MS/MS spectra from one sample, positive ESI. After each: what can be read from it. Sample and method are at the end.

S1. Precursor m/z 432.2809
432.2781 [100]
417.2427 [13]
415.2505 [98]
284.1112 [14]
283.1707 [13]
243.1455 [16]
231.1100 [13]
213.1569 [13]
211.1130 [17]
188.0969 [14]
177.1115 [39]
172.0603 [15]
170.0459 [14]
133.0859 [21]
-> Likely Nonaethylene glycol, OCCOCCOCCOCCOCCOCCOCCOCCOCCO (C18H38O10, [M+NH4]+). This scan alone may not settle the call. Retention time: 2.5 min.
Peak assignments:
432.2781 precursor
415.2505 C18H39O10+ (loss of NH3)
211.1130 C15H15O+
177.1115 C8H17O4+ (*CCOCCOCCOCCO)
172.0603 C7H10NO4+
170.0459 C7H8NO4+
133.0859 C6H13O3+ (*CCOCCOCCO)
Ranked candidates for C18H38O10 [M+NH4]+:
76% Nonaethylene glycol, OCCOCCOCCOCCOCCOCCOCCOCCOCCO
24% none of these

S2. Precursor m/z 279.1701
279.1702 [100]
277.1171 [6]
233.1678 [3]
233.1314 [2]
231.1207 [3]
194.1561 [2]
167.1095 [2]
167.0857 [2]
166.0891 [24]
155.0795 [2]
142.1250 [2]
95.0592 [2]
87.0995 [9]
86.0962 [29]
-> Ion C15H23N2O3+, likely [M+H]+ of C15H22N2O3; structure open. Retention time: 2.5 min.

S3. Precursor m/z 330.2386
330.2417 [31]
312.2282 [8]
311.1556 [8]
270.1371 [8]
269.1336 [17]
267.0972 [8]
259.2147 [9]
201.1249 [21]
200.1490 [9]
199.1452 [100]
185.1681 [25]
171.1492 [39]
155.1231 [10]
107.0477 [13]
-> Ion formula probably C16H32N3O4+. Retention time: 2.5 min.
Peak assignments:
330.2417 precursor
312.2282 C16H30N3O3+ (loss of H2O)
199.1452 C10H19N2O2+ (loss of C6H13NO2)
171.1492 C9H19N2O+ (loss of C7H13NO3)

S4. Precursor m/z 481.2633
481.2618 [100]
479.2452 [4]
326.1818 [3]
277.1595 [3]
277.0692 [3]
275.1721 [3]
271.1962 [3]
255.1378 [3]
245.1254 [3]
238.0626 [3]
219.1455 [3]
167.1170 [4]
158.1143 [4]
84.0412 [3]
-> Ion formula probably C20H42NaO11+. This ion alone may not settle the call. Retention time: 2.5 min.

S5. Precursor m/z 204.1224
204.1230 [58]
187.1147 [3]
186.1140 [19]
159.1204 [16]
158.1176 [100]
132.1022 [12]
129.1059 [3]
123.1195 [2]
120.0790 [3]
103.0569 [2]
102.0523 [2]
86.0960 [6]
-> The ion is C9H18NO4+. Likely class: Carboxylic acids and derivatives. This scan alone may not settle the call. Retention time: 2.6 min.
Peak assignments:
204.1230 precursor
158.1176 C8H16NO2+ (loss of CH2O2)
132.1022 C6H14NO2+ (loss of C3H4O2)
86.0960 C5H12N+ (loss of C4H6O4)

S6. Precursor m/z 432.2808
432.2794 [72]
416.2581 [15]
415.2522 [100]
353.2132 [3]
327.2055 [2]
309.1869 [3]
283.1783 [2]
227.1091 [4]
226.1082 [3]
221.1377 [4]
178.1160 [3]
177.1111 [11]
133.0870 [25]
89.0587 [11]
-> Likely Nonaethylene glycol, OCCOCCOCCOCCOCCOCCOCCOCCOCCO (C18H38O10, [M+NH4]+). Likely class: Organooxygen compounds. Retention time: 2.6 min.
Peak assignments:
432.2794 precursor
415.2522 C18H39O10+ (loss of NH3)
221.1377 C10H21O5+ (*CCOCCOCCOCCOCCO)
177.1111 C8H17O4+ (*CCOCCOCCOCCO)
133.0870 C6H13O3+ (*CCOCCOCCO)
89.0587 C4H9O2+ (*CCOCCO)
Ranked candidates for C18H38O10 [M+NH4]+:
85% Nonaethylene glycol, OCCOCCOCCOCCOCCOCCOCCOCCOCCO
15% none of these

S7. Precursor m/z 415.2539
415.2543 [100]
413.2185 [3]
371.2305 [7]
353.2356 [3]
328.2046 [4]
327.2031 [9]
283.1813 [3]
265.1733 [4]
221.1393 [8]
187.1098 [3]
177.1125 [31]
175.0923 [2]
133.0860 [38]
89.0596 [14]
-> Likely Nonaethylene glycol, OCCOCCOCCOCCOCCOCCOCCOCCOCCO (C18H38O10, [M+H]+). Likely class: Organooxygen compounds. Retention time: 2.6 min.
Peak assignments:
415.2543 precursor
327.2031 C14H31O8+ (*OCCOCCOCCOCCOCCOCCOCCO)
221.1393 C10H21O5+ (*CCOCCOCCOCCOCCO)
177.1125 C8H17O4+ (*CCOCCOCCOCCO)
133.0860 C6H13O3+ (*CCOCCOCCO)
89.0596 C4H9O2+ (*CCOCCO)
Ranked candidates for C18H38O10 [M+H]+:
83% Nonaethylene glycol, OCCOCCOCCOCCOCCOCCOCCOCCOCCO
6% OCCOCCOCCOCC(COCCO)COCCOCCOCCO
11% none of these

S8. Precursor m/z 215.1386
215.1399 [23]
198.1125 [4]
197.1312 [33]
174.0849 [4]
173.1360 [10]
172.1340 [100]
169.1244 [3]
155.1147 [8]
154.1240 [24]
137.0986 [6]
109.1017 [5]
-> Ion C10H19N2O3+, likely [M+H]+ of C10H18N2O3; structure open. This scan alone may not settle the call. Retention time: 2.6 min.
Peak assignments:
215.1399 precursor
198.1125 C10H16NO3+ (loss of NH3)
172.1340 C9H18NO2+ (loss of HNCO)
109.1017 C8H13+ (loss of C2H6N2O3)
Ranked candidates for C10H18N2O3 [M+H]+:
23% Dethiobiotin, CC1NC(=O)NC1CCCCCC(=O)O
77% none of these

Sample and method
Sample origin: Homo sapiens
MS platform: maXis
Preparation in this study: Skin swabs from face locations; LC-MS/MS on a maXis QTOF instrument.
Time: day 14, 0 hours after use
Material: facial skin swab
Treatment: Colgate facial cleanser
Study: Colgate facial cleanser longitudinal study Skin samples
Tags: Facial cleanser, skin, temporal
